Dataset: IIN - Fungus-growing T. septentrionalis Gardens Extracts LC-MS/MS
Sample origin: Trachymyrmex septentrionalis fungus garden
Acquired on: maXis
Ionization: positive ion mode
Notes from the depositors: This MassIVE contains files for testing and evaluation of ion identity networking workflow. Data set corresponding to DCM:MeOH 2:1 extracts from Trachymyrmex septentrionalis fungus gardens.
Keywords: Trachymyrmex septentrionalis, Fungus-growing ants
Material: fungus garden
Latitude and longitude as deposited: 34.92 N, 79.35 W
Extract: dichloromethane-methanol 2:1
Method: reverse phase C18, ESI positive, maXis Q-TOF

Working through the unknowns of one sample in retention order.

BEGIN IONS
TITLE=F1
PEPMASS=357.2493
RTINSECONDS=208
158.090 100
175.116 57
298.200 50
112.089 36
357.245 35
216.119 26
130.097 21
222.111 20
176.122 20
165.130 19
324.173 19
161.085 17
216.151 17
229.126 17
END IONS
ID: Tentative composition C17H33N4O4+. Some main peaks are unassigned, so the spectrum may be mixed.

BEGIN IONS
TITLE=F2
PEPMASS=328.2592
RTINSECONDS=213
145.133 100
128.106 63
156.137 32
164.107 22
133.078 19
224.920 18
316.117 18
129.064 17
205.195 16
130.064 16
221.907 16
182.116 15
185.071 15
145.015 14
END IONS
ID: Formula candidates: C17H34N3O3+, score 0.28. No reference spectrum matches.

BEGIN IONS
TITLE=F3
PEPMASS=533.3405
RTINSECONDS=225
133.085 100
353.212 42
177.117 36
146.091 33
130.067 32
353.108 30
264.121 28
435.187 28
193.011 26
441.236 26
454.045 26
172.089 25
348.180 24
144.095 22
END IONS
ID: Low-mass fragments fit 146.091 C5H12N3O2+. Formula: undetermined. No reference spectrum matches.

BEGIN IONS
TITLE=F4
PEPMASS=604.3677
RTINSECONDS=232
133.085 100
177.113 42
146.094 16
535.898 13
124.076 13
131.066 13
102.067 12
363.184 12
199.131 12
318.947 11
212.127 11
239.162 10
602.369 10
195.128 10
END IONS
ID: Tentative composition C30H54NO11+. Estimated probability 0.60.
Assigned peaks: 124.076 C7H10NO+ | 133.085 C6H13O3+ | 177.113 C8H17O4+ | 199.131 C11H19O3+ | 212.127 C11H18NO3+ | 239.162 C14H23O3+

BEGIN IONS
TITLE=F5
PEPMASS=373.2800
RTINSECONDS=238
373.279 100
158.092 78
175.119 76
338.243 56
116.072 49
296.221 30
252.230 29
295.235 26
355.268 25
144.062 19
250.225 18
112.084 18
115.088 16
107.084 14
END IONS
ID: C18H37N4O4+; most likely C18H36N4O4 as [M+H]+. No structure assigned. Estimated probability 0.82.
Assigned peaks: 158.092 C6H12N3O2+ | 175.119 C6H15N4O2+ | 295.235 C12H31N4O4+ (C6H6 lost) | 296.221 C17H30NO3+ (CH7N3O lost) | 338.243 C18H32N3O3+ (H2O + NH3 lost) | 355.268 C18H35N4O3+ (H2O lost) | 373.279 precursor

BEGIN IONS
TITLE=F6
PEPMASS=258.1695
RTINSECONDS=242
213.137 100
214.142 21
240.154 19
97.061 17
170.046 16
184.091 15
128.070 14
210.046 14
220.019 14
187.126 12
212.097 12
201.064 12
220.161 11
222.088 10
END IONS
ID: Tentative composition C13H24NO4+. Some main peaks are unassigned, so the spectrum may be mixed.

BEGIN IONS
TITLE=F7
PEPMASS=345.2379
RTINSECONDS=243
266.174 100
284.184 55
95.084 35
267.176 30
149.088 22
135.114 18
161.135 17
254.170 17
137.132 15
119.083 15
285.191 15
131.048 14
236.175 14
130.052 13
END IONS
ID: Formula: undetermined. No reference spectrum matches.

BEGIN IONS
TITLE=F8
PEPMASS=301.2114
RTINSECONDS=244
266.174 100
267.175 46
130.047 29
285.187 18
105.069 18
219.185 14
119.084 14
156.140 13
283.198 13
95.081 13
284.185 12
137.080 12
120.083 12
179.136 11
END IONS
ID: Tentative composition C15H29N2O4+.

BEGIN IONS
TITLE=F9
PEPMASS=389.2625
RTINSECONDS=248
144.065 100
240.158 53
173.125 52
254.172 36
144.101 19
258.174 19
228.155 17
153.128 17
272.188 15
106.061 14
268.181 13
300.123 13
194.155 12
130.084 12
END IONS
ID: Low-mass fragments fit 153.128 C10H17O+. Formula: undetermined. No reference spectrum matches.

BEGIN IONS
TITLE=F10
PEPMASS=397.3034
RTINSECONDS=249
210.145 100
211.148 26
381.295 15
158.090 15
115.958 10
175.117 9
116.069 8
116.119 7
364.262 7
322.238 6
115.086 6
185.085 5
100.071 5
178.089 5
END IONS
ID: Low-mass fragments fit 116.119 C5H14N3+, 115.086 C5H11N2O+. Formula: undetermined. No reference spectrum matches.

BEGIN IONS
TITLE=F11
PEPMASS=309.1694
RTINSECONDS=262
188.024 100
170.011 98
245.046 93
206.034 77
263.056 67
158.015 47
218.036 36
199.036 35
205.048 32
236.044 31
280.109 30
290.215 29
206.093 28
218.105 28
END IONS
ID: Mass differences fit C3H9NO2 to 218.105. Formula: undetermined. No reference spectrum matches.

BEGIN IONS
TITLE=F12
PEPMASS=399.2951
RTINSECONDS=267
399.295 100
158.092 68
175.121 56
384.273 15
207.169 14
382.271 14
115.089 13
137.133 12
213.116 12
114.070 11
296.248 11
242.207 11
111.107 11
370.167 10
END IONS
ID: Tentative composition C20H39N4O4+. Estimated probability 0.88.
Assigned peaks: 137.133 C10H17+ | 158.092 C6H12N3O2+ | 207.169 C9H23N2O3+ | 382.271 C20H36N3O4+ (NH3 lost) | 399.295 precursor

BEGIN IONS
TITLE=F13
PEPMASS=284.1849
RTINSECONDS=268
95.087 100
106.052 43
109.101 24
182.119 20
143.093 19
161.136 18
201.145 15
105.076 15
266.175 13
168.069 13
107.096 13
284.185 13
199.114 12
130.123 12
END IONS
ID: Composition C15H26NO4+; not identified further.

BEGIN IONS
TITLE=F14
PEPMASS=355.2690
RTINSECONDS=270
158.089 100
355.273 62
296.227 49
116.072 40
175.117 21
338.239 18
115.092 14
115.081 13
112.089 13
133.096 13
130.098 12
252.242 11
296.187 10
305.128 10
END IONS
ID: C18H35N4O3+; most likely C18H34N4O3 as [M+H]+. No structure assigned. Some main peaks are unassigned, so the spectrum may be mixed.

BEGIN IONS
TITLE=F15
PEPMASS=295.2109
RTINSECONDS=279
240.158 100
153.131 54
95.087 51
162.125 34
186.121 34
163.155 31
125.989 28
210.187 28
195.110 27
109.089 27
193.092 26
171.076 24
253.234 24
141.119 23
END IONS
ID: Low-mass fragments fit 163.155 C6H19N4O+. Formula: undetermined. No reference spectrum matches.

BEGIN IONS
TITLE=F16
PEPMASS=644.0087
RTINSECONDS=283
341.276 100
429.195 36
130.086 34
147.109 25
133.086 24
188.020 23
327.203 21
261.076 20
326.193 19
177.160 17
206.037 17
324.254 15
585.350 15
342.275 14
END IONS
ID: Formula: undetermined. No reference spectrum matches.

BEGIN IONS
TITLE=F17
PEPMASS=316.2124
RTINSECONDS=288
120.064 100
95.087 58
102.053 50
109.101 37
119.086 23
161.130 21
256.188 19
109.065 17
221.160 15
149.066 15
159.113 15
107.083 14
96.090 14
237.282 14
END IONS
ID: C16H30NO5+; most likely C16H29NO5 as [M+H]+. No structure assigned. Some main peaks are unassigned, so the spectrum may be mixed.

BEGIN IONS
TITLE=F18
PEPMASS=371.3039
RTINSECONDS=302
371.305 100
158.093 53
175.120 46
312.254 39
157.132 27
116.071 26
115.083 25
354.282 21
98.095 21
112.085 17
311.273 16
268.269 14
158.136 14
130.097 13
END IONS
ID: Low-mass fragments fit 130.097 C5H12N3O+, 116.071 C5H10NO2+. Formula: undetermined. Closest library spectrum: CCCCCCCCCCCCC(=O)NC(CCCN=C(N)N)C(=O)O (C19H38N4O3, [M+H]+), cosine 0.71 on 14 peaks; too weak to name it.

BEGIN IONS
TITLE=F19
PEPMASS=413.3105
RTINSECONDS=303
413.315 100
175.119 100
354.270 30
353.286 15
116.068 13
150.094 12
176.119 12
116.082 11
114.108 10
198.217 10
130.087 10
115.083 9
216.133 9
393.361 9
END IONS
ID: Tentative composition C21H41N4O4+. Estimated probability 0.63.
Assigned peaks: 116.082 C4H10N3O+ | 130.087 C6H12NO2+ | 175.119 C6H15N4O2+ | 176.119 C10H14N3+ | 216.133 C9H18N3O3+ | 413.315 precursor

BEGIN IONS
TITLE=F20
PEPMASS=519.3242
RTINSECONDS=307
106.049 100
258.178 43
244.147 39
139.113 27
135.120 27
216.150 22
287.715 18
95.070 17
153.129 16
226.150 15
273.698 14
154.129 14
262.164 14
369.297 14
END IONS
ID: Low-mass fragments fit 139.113 C9H15O+, 106.049 C3H8NO3+. Formula candidates: C29H47N2O4S+, score 0.08. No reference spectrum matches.

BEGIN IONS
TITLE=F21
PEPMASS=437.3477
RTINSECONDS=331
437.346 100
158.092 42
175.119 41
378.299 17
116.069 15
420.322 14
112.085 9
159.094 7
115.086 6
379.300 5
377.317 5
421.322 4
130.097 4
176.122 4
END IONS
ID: Probably FA 18:2 amide of arginine, C24H44N4O3, as [M+H]+. Estimated probability 0.74.
Assigned peaks: 112.085 C5H10N3+ | 115.086 C5H11N2O+ | 130.097 C5H12N3O+ | 158.092 C6H12N3O2+ | 175.119 C6H15N4O2+ | 377.317 C23H41N2O2+ (CH4N2O lost) | 378.299 C23H40NO3+ (CH5N3 lost) | 420.322 C24H42N3O3+ (NH3 lost)

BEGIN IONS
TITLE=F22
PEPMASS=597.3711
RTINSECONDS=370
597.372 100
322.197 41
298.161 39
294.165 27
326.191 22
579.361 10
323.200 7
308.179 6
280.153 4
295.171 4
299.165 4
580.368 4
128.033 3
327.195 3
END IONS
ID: Mass differences fit H2O to 579.361. Formula candidates: C31H53N2O9+, score 0.15. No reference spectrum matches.

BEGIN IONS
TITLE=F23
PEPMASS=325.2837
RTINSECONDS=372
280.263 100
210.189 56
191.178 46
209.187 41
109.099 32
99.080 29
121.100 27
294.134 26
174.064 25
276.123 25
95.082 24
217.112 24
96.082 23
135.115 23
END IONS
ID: Tentative composition C19H37N2O2+. Some main peaks are unassigned, so the spectrum may be mixed.

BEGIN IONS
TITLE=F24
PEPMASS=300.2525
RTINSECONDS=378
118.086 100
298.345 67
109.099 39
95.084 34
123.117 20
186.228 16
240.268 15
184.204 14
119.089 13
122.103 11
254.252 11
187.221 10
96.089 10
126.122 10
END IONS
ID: Tentative composition C17H34NO3+. This spectrum alone may not be enough to confirm it.

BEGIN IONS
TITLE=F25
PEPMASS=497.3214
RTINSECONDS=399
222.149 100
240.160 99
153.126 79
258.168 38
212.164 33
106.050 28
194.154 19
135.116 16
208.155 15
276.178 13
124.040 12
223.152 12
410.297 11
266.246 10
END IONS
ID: Tentative composition C26H45N2O7+. Estimated probability 0.83.
Candidates for C26H46N2O8 [M+H-H2O]+, with the chance of each: Serratamolide-A, CCCCCCCC1CC(=O)NC(CO)C(=O)OC(CCCCCCC)CC(=O)NC(CO)C(=O)O1: 15% | other: 85%
Assigned peaks: 106.050 C3H8NO3+ | 124.040 C6H6NO2+ | 135.116 C10H15+ | 194.154 C12H20NO+ | 208.155 C9H22NO4+ | 212.164 C12H22NO2+ | 222.149 C13H20NO2+ | 240.160 C13H22NO3+ | 258.168 C13H24NO4+ | 266.246 C17H32NO+ | 276.178 C13H26NO5+

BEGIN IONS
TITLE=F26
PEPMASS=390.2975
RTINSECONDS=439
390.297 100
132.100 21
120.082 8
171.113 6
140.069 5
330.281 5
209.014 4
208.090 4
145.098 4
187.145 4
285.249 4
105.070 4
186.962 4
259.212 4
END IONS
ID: Low-mass fragments fit 105.070 C8H9+. Formula: undetermined. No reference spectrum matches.

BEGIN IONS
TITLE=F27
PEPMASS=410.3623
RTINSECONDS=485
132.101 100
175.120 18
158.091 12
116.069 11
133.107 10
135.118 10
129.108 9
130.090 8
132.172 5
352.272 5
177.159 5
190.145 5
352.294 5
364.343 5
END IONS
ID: C25H48NO3+; most likely C25H47NO3 as [M+H]+. No structure assigned. Estimated probability 0.81.
Assigned peaks: 132.101 C6H14NO2+ | 135.118 C10H15+ | 190.145 C9H20NO3+

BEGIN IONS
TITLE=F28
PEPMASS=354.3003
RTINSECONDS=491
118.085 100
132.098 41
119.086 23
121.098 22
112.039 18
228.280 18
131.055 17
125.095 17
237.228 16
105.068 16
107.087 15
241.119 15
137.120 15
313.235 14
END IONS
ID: Tentative composition C21H40NO3+.

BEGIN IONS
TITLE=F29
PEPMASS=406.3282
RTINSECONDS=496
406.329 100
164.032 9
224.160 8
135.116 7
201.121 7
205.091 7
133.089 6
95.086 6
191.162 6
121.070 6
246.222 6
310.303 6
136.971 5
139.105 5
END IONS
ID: Low-mass fragments fit 95.086 C7H11+. Formula: undetermined. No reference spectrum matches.
